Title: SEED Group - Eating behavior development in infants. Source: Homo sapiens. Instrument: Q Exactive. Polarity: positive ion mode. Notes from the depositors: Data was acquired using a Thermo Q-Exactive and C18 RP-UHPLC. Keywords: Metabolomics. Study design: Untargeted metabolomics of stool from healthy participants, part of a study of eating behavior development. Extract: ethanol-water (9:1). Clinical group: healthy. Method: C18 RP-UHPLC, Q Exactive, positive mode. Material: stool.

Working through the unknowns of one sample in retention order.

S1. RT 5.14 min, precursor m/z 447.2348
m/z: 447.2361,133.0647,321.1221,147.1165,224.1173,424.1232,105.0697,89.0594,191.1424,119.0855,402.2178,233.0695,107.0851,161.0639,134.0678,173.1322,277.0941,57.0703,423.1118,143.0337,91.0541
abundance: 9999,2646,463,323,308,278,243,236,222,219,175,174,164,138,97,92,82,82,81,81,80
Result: Fragments with one fitting formula: 147.1165 C11H15+, 119.0855 C9H11+, 107.0851 C8H11+, 105.0697 C8H9+, 89.0594 C4H9O2+.

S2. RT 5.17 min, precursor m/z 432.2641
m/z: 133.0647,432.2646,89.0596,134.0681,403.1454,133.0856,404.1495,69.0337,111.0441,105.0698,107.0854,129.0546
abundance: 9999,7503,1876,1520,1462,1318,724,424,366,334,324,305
ann: C9H9O+,C27H34N3O2+ (precursor),-,-,-,-,-,C4H5O+,-,-,-,-
Result: Best ion formula, uncertain: C27H34N3O2+.

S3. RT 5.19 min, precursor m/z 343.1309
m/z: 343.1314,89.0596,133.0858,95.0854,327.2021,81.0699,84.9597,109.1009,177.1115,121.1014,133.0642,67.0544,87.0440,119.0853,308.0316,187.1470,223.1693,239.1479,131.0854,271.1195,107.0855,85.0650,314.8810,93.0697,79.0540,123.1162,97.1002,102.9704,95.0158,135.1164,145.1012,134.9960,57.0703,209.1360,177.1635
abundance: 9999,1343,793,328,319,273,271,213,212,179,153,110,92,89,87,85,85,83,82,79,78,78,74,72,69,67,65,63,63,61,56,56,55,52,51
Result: Fragments with one fitting formula: 131.0854 C10H11+, 121.1014 C9H13+, 119.0853 C9H11+, 109.1009 C8H13+, 107.0855 C8H11+, 95.0854 C7H11+, 93.0697 C7H9+, 89.0596 C4H9O2+, 87.0440 C4H7O2+, 85.0650 C5H9O+, 81.0699 C6H9+, 79.0540 C6H7+, 67.0544 C5H7+. Possible markers: 89.0596 (polyethylene glycol unit). Candidate ion formulas, none certain: C16H24O6P+ 0.26.
